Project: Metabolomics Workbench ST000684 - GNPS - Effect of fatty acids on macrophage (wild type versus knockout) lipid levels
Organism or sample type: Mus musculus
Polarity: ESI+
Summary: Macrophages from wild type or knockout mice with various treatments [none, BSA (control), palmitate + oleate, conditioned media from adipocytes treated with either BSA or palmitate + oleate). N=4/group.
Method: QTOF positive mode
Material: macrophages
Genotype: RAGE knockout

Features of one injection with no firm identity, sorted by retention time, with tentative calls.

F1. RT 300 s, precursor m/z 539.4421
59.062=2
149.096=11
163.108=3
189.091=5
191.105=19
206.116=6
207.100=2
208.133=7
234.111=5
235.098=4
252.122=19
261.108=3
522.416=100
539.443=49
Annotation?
Best ion formula, uncertain: C31H59N2O5+.
Annotated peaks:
539.443 C31H59N2O5+ precursor
522.416 C31H56NO5+
252.122 C13H18NO4+
208.133 C12H18NO2+
189.091 C12H13O2+
149.096 C10H13O+

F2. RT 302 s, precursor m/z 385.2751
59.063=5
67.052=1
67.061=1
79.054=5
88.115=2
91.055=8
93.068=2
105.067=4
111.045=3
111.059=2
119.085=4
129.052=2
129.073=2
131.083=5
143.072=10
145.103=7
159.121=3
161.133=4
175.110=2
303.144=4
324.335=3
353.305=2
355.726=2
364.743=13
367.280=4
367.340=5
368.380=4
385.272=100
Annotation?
The ion is C25H37O3+. Possibly formed in the source.

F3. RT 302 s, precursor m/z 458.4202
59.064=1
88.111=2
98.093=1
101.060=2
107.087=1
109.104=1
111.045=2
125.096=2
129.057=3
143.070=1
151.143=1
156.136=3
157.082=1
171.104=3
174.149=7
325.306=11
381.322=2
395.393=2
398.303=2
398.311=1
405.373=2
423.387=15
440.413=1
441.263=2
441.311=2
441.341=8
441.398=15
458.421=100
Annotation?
Best ion formula, uncertain: C27H56NO4+. This scan alone may not settle the call.

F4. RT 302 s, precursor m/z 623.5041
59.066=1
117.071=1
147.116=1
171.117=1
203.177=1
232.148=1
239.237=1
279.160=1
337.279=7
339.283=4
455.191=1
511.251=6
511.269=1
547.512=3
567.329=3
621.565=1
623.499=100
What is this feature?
Low-mass fragments fit 171.117 C13H15+, 147.116 C11H15+, 117.071 C9H9+. No confident formula. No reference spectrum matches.

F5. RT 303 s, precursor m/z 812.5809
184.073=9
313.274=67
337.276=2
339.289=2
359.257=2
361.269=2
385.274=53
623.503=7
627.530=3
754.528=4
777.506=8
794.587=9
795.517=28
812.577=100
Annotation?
Best ion formula, uncertain: C45H83NO9P+.
Annotated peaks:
812.577 C45H83NO9P+ precursor
623.503 C34H72O7P+
385.274 C25H37O3+
313.274 C19H37O3+
184.073 C5H15NO4P+

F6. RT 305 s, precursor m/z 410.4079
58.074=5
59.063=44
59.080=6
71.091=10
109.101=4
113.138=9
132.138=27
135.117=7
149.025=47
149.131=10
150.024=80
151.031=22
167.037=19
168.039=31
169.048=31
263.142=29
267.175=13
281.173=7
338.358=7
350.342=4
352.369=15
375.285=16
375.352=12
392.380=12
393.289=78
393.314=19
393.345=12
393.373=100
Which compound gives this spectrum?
Low-mass fragments fit 168.039 C6H6N3O3+, 135.117 C10H15+, 132.138 C7H18NO+. No confident formula. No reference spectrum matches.

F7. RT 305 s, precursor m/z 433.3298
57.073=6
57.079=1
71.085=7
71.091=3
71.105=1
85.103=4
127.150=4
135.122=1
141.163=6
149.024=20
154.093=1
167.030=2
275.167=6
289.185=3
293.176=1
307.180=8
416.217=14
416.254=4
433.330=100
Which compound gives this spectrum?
The ion is C27H45O4+. This scan alone may not settle the call.

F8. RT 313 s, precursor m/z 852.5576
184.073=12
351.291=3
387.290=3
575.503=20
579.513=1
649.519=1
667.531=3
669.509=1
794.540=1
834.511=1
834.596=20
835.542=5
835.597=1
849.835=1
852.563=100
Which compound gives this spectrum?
The ion is C43H83NO13P+. Likely class: Glycerophospholipids.
Annotated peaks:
852.563 C43H83NO13P+ precursor
575.503 C37H67O4+
387.290 C25H39O3+
351.291 C22H39O3+
184.073 C5H15NO4P+
